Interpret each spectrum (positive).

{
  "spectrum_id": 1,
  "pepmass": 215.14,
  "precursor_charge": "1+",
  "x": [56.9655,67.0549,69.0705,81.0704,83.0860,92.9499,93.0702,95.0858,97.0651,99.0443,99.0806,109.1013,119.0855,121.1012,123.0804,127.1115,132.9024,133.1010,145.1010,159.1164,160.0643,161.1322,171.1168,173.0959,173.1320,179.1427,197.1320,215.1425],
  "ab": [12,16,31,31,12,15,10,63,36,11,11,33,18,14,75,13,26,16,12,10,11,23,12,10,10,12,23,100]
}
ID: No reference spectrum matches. No formula scored well. By mass alone: 173.1320 C13H17+, 171.1168 C13H15+, 161.1322 C12H17+, 159.1164 C12H15+, 145.1010 C11H13+, 133.1010 C10H13+, 127.1115 C8H15O+, 123.0804 C8H11O+, 119.0855 C9H11+, 109.1013 C8H13+, 99.0806 C6H11O+, 99.0443 C5H7O2+, 97.0651 C6H9O+, 95.0858 C7H11+, 93.0702 C7H9+. Elutes at 2258 s.

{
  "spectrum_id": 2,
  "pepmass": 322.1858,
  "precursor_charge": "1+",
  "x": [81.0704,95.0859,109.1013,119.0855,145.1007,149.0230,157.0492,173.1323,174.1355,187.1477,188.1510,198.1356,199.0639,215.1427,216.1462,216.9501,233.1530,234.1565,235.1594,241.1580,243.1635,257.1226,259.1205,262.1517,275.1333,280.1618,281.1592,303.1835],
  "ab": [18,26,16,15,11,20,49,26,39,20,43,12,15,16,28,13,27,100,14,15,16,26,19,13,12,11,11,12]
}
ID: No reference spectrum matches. No formula scored well. By mass alone: 119.0855 C9H11+, 109.1013 C8H13+, 95.0859 C7H11+. Elutes at 2258 s.

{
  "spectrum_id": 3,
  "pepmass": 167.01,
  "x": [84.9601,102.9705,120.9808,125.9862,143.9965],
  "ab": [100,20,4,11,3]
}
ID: Probably not a sample metabolite as such: calcium adduct ion, CaC3H8N2O2Na+. Elutes at 2259 s.

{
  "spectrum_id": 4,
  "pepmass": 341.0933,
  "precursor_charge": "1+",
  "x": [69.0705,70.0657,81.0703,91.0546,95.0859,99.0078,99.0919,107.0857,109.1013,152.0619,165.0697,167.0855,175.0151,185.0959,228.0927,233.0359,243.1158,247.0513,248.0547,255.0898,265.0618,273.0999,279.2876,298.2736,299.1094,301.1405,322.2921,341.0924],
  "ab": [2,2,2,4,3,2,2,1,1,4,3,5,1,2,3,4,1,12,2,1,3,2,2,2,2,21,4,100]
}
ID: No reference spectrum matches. No formula scored well. By mass alone: 167.0855 C13H11+, 109.1013 C8H13+, 107.0857 C8H11+, 99.0919 C5H11N2+, 99.0078 C4H3O3+. Elutes at 2260 s.

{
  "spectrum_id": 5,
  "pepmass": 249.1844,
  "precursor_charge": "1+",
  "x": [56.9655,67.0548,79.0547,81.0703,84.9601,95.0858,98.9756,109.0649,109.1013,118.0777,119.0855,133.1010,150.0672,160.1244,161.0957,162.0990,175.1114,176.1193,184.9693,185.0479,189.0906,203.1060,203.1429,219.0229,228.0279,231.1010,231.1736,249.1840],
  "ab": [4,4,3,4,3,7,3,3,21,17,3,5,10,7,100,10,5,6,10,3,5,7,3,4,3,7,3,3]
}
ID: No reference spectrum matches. No formula scored well. By mass alone: 133.1010 C10H13+, 109.1013 C8H13+, 95.0858 C7H11+. Elutes at 2260 s.

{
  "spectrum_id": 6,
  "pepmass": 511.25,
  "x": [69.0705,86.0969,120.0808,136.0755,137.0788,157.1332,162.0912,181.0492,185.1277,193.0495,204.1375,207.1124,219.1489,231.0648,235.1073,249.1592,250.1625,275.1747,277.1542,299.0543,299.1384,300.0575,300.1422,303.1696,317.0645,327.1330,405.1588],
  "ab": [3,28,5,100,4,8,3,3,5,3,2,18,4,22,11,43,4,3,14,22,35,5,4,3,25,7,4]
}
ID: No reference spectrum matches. No formula scored well. By mass alone: 157.1332 C8H17N2O+, 136.0755 C8H10NO+. Elutes at 2262 s.

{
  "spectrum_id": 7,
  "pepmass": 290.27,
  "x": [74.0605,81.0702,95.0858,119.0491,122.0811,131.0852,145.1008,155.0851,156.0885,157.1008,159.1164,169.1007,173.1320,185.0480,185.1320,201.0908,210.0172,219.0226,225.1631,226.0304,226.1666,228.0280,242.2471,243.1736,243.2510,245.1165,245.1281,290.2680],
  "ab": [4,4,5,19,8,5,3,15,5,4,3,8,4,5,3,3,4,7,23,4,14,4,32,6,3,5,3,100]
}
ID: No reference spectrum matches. No formula scored well. By mass alone: 122.0811 C4H12NO3+, 81.0702 C6H9+. Elutes at 2262 s.

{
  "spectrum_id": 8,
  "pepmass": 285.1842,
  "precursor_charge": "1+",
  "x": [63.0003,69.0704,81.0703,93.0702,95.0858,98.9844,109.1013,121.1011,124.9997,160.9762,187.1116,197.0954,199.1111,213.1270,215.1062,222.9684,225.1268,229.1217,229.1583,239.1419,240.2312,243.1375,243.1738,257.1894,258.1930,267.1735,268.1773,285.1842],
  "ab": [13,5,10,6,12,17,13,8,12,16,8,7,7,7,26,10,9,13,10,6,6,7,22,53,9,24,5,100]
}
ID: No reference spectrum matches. No formula scored well. By mass alone: 109.1013 C8H13+, 95.0858 C7H11+, 93.0702 C7H9+. Elutes at 2262 s.

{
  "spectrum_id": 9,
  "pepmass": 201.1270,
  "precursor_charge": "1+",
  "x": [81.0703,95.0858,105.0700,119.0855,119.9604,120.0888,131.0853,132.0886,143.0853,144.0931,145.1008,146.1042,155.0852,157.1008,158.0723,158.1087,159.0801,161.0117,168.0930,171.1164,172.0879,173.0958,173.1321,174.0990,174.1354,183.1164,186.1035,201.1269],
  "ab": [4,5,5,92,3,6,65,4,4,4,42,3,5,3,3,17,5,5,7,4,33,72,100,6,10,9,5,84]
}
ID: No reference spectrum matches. No formula scored well. By mass alone: 173.1321 C13H17+, 155.0852 C12H11+, 145.1008 C11H13+, 131.0853 C10H11+, 119.0855 C9H11+. Elutes at 2263 s.

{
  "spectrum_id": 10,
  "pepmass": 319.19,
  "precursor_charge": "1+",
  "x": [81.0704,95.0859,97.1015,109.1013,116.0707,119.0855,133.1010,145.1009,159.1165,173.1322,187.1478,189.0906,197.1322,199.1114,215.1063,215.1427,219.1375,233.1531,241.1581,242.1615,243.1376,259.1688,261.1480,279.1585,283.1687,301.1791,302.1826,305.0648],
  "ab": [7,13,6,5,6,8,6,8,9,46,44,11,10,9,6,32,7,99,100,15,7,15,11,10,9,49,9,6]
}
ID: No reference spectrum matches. No formula scored well. By mass alone: 173.1322 C13H17+, 159.1165 C12H15+, 145.1009 C11H13+, 133.1010 C10H13+, 119.0855 C9H11+, 116.0707 C5H10NO2+, 109.1013 C8H13+, 97.1015 C7H13+, 95.0859 C7H11+. Elutes at 2264 s.

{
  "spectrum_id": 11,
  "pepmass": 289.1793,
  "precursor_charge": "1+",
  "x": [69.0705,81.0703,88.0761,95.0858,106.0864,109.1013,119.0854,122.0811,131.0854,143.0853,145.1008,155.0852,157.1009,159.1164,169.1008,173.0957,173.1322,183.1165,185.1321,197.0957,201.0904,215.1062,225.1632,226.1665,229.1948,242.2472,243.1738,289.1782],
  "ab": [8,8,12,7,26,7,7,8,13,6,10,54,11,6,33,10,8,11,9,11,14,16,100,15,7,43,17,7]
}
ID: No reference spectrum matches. No formula scored well. By mass alone: 173.1322 C13H17+, 169.1008 C13H13+, 159.1164 C12H15+, 157.1009 C12H13+, 155.0852 C12H11+, 145.1008 C11H13+, 143.0853 C11H11+, 131.0854 C10H11+, 119.0854 C9H11+, 109.1013 C8H13+, 95.0858 C7H11+. Elutes at 2264 s.

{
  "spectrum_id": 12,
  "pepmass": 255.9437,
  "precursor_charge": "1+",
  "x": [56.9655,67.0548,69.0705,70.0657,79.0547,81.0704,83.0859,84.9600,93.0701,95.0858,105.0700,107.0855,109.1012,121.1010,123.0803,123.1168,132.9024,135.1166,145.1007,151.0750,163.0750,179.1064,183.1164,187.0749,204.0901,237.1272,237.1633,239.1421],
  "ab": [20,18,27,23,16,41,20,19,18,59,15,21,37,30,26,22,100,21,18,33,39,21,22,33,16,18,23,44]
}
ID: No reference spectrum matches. No formula scored well. Elutes at 2264 s.

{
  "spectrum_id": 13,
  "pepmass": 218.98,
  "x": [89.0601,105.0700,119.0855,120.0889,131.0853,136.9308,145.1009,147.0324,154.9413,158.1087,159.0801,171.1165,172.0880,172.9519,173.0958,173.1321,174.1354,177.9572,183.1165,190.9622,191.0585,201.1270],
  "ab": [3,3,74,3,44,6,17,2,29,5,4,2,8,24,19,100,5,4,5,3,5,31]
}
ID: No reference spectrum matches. No formula scored well. Elutes at 2265 s.

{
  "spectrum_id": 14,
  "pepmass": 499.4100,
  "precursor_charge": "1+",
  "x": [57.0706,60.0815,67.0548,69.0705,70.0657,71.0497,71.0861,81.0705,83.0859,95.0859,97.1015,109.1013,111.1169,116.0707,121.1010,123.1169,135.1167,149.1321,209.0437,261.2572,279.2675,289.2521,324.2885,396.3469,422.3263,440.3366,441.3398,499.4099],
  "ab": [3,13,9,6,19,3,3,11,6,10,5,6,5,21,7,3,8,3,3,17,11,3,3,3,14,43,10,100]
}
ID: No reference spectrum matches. No formula scored well. By mass alone: 149.1321 C11H17+, 135.1167 C10H15+, 123.1169 C9H15+, 116.0707 C5H10NO2+, 111.1169 C8H15+, 109.1013 C8H13+. Elutes at 2265 s.

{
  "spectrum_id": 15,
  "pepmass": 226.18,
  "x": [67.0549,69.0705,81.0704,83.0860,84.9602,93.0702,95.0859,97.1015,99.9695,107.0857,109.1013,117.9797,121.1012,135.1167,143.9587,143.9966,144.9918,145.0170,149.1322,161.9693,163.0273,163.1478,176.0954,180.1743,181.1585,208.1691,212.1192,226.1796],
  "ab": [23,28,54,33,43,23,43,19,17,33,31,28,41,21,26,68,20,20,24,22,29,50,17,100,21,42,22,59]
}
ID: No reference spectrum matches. No formula scored well. By mass alone: 163.1478 C12H19+, 149.1322 C11H17+, 135.1167 C10H15+, 109.1013 C8H13+, 107.0857 C8H11+, 97.1015 C7H13+, 95.0859 C7H11+. Elutes at 2266 s.

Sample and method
Sample origin: Aspergillus wentii
Instrument: Q Exactive
Data set: FAC-MS A terreus
Keywords: FAC-MS
Accession: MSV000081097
